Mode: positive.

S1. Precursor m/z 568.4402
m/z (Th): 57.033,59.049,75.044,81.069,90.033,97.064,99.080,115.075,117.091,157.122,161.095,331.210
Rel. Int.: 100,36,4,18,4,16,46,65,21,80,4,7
ion: C3H5O+,C3H7O+,C3H7O2+,C6H9+,-,C6H9O+,C6H11O+,C6H11O2+,C6H13O2+,C9H17O2+,C11H13O+,-
Ion C29H62NO9+, likely [M+NH4]+ of C29H58O9; structure open. Likely class: Organooxygen compounds. RT 1066 s.

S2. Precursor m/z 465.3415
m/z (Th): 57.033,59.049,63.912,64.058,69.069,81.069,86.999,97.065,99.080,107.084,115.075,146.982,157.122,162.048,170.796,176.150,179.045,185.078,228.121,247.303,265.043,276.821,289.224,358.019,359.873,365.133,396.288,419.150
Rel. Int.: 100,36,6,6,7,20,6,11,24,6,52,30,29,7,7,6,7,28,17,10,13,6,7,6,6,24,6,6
ion: C3H5O+,C3H7O+,-,-,C5H9+,C6H9+,-,C6H9O+,C6H11O+,C8H11+,C6H11O2+,-,C9H17O2+,-,-,-,-,-,-,-,-,-,-,-,-,-,-,-
Ion C24H49O8+, likely [M+H]+ of C24H48O8; structure open. Likely class: Organooxygen compounds. RT 1034 s.
Ranked candidates: C=CCOCC(C)OCC(C)OCC(C)OCC(C)OCC(C)OCC(C)OCC(C)O as [M+H]+ (in silico) 0.09; PPG (8), CC(O)COC(C)COC(C)COC(C)COC(C)COC(C)COC(C)COC(C)CO as [M+H-H2O]+ 0.06; something else 0.85

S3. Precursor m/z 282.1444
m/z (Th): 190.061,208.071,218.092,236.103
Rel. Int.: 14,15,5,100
ion: -,C9H10N3O3+ (C4H10O lost),C11H12N3O2+ (C2H8O2 lost),C11H14N3O3+ (C2H6O lost)
[M+H]+ of C13H19N3O4; best candidate, uncertain: CCOC(=O)C(=CNc1cc(C)nn1C)C(=O)OCC. RT 1038 s.
Ranked candidates for C13H19N3O4 [M+H]+: CCOC(=O)C(=CNc1cc(C)nn1C)C(=O)OCC 0.52; CCOC(=O)C(=CNc1ccnn1CC)C(=O)OCC 0.06; CCOC(=O)Nc1cc(NC(=O)OCC)c(C)nc1C 0.05; something else 0.37

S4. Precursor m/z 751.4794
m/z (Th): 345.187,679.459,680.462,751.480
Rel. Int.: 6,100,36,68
ion: C15H30NaO7+,-,-,C36H72NaO14+ precursor
Ion C36H72NaO14+, likely [M+Na]+ of C36H72O14; structure open. Likely class: Organooxygen compounds. This ion alone may not settle the call. RT 1052 s.

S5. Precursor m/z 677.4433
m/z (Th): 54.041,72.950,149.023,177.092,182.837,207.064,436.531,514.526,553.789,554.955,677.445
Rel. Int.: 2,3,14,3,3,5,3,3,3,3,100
Ion formula C33H66NaO12+; adduct and structure open. This ion alone may not settle the call. RT 1028 s.

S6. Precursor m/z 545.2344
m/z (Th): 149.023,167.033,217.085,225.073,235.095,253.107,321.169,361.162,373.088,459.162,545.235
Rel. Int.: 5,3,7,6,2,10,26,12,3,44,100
ion: C8H5O3+,C8H7O4+,C13H13O3+,C9H14NaO5+,C13H15O4+,C13H17O5+,C18H25O5+,C18H26NaO6+,C17H18NaO8+,C22H28NaO9+ (C5H10O lost),C27H38NaO10+ precursor
Ion C27H38NaO10+, likely [M+Na]+ of C27H38O10; structure open. RT 1049 s.

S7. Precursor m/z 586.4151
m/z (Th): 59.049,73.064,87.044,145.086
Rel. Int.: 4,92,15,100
ion: C3H7O+,C4H9O+,C4H7O2+,C7H13O3+
Ion C28H60NO11+, likely [M+NH4]+ of C28H56O11; structure open. RT 1016 s.

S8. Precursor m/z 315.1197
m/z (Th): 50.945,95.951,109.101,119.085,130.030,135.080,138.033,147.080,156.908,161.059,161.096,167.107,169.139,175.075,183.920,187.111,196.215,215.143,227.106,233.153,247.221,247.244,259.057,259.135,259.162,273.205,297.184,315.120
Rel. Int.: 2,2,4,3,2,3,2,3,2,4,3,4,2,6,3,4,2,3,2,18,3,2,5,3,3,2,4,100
Best ion formula, uncertain: C16H20NaO5+. This scan alone may not settle the call. RT 1026 s.

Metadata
Source given for the study: environmental samples
Mass spectrometer: Q Exactive
Study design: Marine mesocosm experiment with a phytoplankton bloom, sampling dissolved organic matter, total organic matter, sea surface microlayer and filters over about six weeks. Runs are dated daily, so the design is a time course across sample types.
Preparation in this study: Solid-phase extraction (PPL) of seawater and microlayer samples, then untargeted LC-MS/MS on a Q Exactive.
Setting: seaspray mesocosm
Material: filter
Extract: solid-phase extraction (PPL)
Study: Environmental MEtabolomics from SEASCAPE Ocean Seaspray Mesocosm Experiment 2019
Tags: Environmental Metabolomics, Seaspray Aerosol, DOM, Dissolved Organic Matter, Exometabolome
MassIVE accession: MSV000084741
